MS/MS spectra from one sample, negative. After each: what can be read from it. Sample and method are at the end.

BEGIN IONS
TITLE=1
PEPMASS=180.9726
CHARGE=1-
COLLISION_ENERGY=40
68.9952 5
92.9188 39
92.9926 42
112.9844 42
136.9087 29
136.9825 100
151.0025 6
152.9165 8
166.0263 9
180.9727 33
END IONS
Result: Reads as inorganic or metal-containing ion. Observed at 43 s.

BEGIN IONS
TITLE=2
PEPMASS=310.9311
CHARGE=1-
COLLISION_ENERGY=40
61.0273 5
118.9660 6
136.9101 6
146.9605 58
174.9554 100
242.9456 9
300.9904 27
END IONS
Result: Reads as inorganic or metal-containing ion. Observed at 43 s.

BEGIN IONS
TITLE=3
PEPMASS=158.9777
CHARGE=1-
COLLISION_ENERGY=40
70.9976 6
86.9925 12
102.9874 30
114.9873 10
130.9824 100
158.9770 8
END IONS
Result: Mass differences fit CO to 130.9824, CO2 to 114.9873. Observed at 44 s.

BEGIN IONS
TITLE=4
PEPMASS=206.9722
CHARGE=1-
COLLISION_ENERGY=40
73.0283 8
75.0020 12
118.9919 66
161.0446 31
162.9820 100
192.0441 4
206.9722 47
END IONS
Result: Mass differences fit CO2 to 162.9820. The spectrum may be mixed. Observed at 44 s.

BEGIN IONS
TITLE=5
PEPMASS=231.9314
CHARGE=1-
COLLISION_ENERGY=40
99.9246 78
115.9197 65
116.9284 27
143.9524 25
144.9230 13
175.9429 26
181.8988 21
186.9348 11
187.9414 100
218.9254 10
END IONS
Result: Reads as inorganic or metal-containing ion. Observed at 44 s.

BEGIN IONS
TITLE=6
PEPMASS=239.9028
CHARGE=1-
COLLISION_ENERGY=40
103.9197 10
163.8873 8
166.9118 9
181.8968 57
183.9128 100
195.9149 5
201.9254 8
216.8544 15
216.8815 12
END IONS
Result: Reads as inorganic or metal-containing ion. Observed at 44 s.

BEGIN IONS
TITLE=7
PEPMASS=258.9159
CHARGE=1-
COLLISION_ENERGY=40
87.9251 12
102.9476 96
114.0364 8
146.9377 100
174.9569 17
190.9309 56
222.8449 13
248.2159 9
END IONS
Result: Reads as inorganic or metal-containing ion. Observed at 44 s.

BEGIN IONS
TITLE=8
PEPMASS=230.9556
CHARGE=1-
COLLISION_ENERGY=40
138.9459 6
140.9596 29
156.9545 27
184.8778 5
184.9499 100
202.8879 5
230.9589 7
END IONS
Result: Reads as inorganic or metal-containing ion. Observed at 44 s.

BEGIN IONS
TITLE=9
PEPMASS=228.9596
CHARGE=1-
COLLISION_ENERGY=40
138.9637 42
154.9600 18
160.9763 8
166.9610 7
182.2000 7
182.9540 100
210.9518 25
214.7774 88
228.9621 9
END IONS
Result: Reads as inorganic or metal-containing ion. Observed at 44 s.

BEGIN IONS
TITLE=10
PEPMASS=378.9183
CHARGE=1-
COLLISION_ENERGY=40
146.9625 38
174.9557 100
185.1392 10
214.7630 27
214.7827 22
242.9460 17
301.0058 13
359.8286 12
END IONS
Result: Reads as inorganic or metal-containing ion. This scan alone may not settle the call. Observed at 44 s.

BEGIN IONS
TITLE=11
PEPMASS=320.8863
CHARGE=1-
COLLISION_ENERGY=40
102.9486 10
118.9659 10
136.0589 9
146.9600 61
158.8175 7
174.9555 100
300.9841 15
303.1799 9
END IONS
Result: Reads as inorganic or metal-containing ion. Observed at 44 s.

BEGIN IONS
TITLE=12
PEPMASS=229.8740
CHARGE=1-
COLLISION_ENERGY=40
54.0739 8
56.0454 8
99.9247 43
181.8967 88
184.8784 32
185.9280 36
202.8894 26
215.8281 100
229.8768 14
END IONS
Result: Reads as inorganic or metal-containing ion. Observed at 44 s.

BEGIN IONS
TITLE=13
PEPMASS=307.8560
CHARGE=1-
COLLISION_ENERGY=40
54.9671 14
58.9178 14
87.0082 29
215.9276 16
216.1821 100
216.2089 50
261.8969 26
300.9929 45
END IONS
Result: Tentative composition C7H4Br2NO3-. This scan alone may not settle the call. Some main peaks are unassigned, so the spectrum may be mixed. Observed at 44 s.

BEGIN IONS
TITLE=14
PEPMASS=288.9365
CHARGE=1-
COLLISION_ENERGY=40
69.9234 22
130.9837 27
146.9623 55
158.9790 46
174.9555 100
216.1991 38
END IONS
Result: Reads as inorganic or metal-containing ion. Observed at 45 s.

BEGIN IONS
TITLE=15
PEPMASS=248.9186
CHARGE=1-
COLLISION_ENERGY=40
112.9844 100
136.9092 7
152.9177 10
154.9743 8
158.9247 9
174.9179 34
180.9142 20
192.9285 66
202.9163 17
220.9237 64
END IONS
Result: Reads as inorganic or metal-containing ion. The spectrum may be mixed. Observed at 45 s.

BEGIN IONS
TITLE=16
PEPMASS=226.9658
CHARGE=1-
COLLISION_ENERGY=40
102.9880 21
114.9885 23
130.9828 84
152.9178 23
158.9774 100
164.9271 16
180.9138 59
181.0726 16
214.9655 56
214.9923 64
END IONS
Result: Reads as inorganic or metal-containing ion. The spectrum may be mixed. Observed at 45 s.

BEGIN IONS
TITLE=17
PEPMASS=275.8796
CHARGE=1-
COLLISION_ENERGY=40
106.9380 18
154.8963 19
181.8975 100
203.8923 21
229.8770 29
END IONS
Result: Reads as inorganic or metal-containing ion. Observed at 45 s.

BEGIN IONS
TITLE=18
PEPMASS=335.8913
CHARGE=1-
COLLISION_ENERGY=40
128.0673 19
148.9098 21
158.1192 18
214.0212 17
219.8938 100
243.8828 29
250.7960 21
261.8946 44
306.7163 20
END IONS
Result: Reads as inorganic or metal-containing ion. Observed at 45 s.

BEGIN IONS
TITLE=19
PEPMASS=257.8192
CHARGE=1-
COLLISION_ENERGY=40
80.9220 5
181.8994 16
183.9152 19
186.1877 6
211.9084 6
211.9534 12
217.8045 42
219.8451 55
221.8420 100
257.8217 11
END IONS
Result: Reads as inorganic or metal-containing ion. Observed at 46 s.

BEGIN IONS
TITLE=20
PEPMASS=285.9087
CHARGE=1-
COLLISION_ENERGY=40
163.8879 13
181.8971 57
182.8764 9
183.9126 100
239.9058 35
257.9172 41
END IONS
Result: Reads as inorganic or metal-containing ion. Observed at 46 s.

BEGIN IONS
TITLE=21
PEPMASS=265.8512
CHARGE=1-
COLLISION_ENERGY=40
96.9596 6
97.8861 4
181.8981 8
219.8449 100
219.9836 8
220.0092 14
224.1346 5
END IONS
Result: Reads as inorganic or metal-containing ion. This scan alone may not settle the call. Observed at 46 s.

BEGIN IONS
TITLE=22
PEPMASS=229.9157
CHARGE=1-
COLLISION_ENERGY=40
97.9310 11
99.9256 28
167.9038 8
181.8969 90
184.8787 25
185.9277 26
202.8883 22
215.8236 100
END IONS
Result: Reads as inorganic or metal-containing ion. The spectrum may be mixed. Observed at 46 s.

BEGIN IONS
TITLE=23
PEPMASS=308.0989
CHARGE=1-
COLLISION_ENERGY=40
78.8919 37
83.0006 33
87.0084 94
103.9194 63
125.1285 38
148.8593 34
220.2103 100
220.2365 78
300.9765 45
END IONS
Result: Tentative composition C11H18NO9-. This scan alone may not settle the call. Some main peaks are unassigned, so the spectrum may be mixed. The spectrum may be mixed. Observed at 46 s.

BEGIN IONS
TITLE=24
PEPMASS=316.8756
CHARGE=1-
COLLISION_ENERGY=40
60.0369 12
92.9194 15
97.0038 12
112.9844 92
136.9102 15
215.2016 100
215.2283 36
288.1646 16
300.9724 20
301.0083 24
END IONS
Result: Reads as inorganic or metal-containing ion. This scan alone may not settle the call. The spectrum may be mixed. Observed at 46 s.

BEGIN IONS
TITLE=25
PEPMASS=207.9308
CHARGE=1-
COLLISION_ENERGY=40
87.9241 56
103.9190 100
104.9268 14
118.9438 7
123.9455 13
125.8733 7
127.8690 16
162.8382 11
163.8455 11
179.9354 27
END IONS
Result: Reads as inorganic or metal-containing ion. Observed at 47 s.

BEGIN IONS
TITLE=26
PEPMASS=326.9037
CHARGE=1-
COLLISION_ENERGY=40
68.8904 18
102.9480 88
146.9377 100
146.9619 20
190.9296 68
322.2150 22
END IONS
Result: Reads as inorganic or metal-containing ion. Observed at 47 s.

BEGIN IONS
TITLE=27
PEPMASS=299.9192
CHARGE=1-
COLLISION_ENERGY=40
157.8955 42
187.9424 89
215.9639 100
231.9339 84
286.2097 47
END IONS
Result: Reads as inorganic or metal-containing ion. Observed at 47 s.

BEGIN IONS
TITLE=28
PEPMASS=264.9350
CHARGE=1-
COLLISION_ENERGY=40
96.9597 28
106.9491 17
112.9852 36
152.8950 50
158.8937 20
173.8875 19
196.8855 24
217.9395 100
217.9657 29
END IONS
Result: Reads as inorganic or metal-containing ion. The spectrum may be mixed. Observed at 47 s.

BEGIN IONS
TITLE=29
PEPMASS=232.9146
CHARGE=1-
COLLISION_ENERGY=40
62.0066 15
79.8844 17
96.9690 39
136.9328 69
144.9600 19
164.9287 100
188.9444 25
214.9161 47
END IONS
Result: Reads as inorganic or metal-containing ion. The spectrum may be mixed. Observed at 47 s.

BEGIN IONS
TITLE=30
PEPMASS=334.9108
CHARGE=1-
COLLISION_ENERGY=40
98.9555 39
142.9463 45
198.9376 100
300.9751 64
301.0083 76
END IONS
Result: Reads as inorganic or metal-containing ion. Observed at 47 s.

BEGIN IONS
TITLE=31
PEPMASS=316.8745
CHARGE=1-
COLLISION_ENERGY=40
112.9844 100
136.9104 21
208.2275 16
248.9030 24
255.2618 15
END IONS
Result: Reads as inorganic or metal-containing ion. The spectrum may be mixed. Observed at 47 s.

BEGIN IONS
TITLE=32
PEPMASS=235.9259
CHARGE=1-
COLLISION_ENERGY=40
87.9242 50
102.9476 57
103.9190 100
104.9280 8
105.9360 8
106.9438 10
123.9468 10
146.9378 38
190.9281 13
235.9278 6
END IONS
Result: Reads as inorganic or metal-containing ion. Observed at 48 s.

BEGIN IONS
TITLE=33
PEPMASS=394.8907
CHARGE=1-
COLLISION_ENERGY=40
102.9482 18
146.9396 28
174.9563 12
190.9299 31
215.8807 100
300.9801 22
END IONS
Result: Reads as inorganic or metal-containing ion. Observed at 48 s.

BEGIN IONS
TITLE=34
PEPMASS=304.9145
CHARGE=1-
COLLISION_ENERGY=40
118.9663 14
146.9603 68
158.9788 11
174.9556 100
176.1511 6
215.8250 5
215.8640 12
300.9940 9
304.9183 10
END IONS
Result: Reads as inorganic or metal-containing ion. Observed at 48 s.

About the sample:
Species: Triticum aestivum
Acquired on: Thermo Q Exactive HF-X Orbitrap
This injection: strain: Zhengmai 7698; material: grain; method: negative polarity, C18; extract: 80% methanol; sample source: wheat grains; chromatography: Reversed phase; Thermo Hypersil GOLD C18 (100 x 2.1mm, 1.9um)
Study: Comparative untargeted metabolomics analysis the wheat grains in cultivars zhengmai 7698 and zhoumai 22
